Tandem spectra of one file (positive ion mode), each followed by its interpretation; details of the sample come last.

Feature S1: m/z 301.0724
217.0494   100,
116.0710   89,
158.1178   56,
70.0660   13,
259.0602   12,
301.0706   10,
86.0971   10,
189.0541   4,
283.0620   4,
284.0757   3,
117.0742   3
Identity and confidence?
Neutral losses: C2H2O to 259.0602. Low-mass fragments fit 86.0971 C5H12N+, 70.0660 C4H8N+. Retention 1346 s.

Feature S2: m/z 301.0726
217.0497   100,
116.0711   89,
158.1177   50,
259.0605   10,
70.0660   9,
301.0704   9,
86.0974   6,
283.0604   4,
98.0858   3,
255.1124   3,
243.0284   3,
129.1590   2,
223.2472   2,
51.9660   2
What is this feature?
Tentative composition C16H13O6+. Much of the strong signal is not assigned to this ion. Retention 1348 s.

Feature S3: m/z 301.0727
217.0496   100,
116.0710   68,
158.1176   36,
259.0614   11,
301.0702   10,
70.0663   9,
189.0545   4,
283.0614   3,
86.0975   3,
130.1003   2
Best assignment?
Tentative composition C16H13O6+. Retention 1349 s.
Peak assignments: 189.0545 = C11H9O3+ (loss of C5H4O3) | 217.0496 = C12H9O4+ (loss of C4H4O2) | 259.0614 = C14H11O5+ (loss of C2H2O) | 301.0702 = C16H13O6+ (precursor)

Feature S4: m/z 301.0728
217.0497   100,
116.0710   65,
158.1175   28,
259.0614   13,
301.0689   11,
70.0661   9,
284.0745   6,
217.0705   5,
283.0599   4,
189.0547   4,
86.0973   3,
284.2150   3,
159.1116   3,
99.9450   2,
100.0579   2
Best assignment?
Tentative composition C16H13O6+. Retention 1351 s.
Peak assignments: 217.0497 = C12H9O4+ (loss of C4H4O2) | 259.0614 = C14H11O5+ (loss of C2H2O) | 283.0599 = C16H11O5+ (loss of H2O) | 301.0689 = C16H13O6+ (precursor)

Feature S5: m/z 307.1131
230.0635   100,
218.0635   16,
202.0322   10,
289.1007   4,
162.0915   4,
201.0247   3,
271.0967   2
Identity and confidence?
Tentative composition C15H19N2O3S+. Retention 1351 s.
Peak assignments: 162.0915 = C10H12NO+ (loss of C5H7NO2S) | 202.0322 = C11H8NOS+ (loss of C4H11NO2) | 218.0635 = C12H12NOS+ (loss of C3H7NO2) | 230.0635 = C13H12NOS+ (loss of C2H7NO2) | 289.1007 = C15H17N2O2S+ (loss of H2O)

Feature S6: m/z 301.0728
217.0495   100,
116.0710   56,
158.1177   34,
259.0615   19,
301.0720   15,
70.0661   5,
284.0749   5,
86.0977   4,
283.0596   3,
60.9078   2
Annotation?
Tentative composition C16H13O6+. Retention 1352 s.
Peak assignments: 217.0495 = C12H9O4+ (loss of C4H4O2) | 259.0615 = C14H11O5+ (loss of C2H2O) | 301.0720 = C16H13O6+ (precursor)

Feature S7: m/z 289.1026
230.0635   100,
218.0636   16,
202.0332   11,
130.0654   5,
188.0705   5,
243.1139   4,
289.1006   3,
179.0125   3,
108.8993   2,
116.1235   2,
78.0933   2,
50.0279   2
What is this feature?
Tentative composition C15H17N2O2S+. Retention 1353 s.
Peak assignments: 130.0654 = C9H8N+ (loss of C6H9NO2S) | 188.0705 = C11H10NO2+ (loss of C4H7NS) | 202.0332 = C11H8NOS+ (loss of C4H9NO) | 218.0636 = C12H12NOS+ (loss of C3H5NO) | 230.0635 = C13H12NOS+ (loss of C2H5NO) | 243.1139 = C14H15N2O2+ (loss of CH2S) | 289.1006 = C15H17N2O2S+ (precursor)

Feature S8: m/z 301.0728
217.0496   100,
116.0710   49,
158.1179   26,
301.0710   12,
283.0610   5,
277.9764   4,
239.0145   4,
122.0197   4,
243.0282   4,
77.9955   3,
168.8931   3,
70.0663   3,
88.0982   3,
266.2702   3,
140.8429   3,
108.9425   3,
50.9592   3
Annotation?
Tentative composition C16H13O6+. Retention 1354 s.
Peak assignments: 217.0496 = C12H9O4+ (loss of C4H4O2) | 283.0610 = C16H11O5+ (loss of H2O) | 301.0710 = C16H13O6+ (precursor)

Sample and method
Organism or sample type: Streptomyces coelicolor
Acquired on: Diones UltiMate 3000
Preparation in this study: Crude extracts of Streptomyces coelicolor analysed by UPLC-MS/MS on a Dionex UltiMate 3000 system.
Dataset: Streptomyces data August 2019
Keywords: Streptomyces
